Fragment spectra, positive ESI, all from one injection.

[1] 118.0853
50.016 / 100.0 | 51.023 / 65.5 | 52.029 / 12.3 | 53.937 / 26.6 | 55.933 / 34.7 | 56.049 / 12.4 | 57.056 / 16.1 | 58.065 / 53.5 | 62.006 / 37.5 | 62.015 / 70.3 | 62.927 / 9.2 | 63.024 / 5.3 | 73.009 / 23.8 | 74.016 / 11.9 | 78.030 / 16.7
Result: Ion formula probably C5H12NO2+. (p = 0.62). tR 1.3 min.
Fragment ions: 51.023 = C4H3+ loss of CH9NO2; 56.049 = C3H6N+ loss of C2H6O2; 58.065 = C3H8N+ loss of C2H4O2

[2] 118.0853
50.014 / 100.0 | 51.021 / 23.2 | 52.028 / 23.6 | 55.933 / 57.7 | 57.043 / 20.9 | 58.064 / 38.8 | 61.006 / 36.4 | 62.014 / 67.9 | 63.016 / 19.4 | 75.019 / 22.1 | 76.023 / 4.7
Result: Ion formula probably C5H12NO2+. tR 1.3 min.

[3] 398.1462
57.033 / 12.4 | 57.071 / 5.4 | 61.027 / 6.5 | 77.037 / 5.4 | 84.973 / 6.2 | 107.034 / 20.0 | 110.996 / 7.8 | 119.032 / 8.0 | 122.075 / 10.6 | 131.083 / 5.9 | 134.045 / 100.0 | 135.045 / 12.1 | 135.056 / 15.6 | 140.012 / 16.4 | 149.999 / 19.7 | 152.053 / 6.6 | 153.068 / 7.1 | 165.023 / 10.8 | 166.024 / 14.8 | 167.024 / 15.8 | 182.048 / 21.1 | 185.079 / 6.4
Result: Likely formula C16H23N5O5S ([M+H]+, ion C16H24N5O5S+). Likely class: Purine nucleosides. A better scan would help confirm this. (p = 0.78). tR 1.3 min.
Fragment ions: 57.033 = C3H5O+; 57.071 = C4H9+; 61.027 = C2H5O2+; 77.037 = C6H5+; 84.973 = C3HOS+; 122.075 = C3H12N3S+; 135.056 = C7H7N2O+; 149.999 = C7H4NOS+; 166.024 = C6H4N3O3+
Ranked candidates for C16H23N5O5S [M+H]+: 0.10 2-Methylthioribosyl-trans-zeatin, CSc1nc(NCC=C(C)CO)c2ncn(C3OC(CO)C(O)C3O)c2n1; 0.03 C=C(C)CC(O)Nc1nc(SC)nc2c1ncn2C1OC(CO)C(O)C1O; 0.87 none of these

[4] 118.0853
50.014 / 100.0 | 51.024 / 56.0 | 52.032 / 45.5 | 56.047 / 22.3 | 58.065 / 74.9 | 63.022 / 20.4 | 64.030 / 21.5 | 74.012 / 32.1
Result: Ion formula probably C5H12NO2+. (p = 0.67). tR 1.4 min.
Fragment ions: 51.024 = C4H3+ loss of CH9NO2; 58.065 = C3H8N+ loss of C2H4O2

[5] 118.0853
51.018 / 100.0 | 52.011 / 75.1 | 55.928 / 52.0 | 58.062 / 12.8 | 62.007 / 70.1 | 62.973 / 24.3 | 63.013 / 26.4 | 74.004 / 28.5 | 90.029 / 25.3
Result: The ion is C5H12NO2+. A better scan would help confirm this. Much of the strong signal is not assigned to this ion. tR 1.4 min.

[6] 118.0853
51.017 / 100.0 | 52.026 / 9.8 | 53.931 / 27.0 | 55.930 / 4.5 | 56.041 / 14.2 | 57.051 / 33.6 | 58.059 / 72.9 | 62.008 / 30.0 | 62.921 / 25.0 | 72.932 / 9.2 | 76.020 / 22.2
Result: Ion formula probably C5H12NO2+. Much of the strong signal is not assigned to this ion. tR 1.4 min.

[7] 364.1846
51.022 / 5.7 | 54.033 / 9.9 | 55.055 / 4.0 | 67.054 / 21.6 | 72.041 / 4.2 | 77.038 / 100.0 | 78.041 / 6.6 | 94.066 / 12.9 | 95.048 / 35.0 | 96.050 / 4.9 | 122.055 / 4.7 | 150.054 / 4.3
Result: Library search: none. Candidate ion formulas, none certain: C18H26N3O5+, score 0.16. Low-mass fragments fit 94.066 C6H8N+, 67.054 C5H7+, 54.033 C3H4N+. tR 1.5 min.

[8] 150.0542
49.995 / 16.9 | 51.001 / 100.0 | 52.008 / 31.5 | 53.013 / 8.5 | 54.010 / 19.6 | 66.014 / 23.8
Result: The ion is C8H8NO2+. A better scan would help confirm this. Much of the strong signal is not assigned to this ion. tR 1.6 min.

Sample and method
Sample origin: Antarctic bacteria
Mass spectrometer: Agilent QTOF
Sample metadata: medium: ISP4; treatment: sodium nitroprusside (SNP)
Data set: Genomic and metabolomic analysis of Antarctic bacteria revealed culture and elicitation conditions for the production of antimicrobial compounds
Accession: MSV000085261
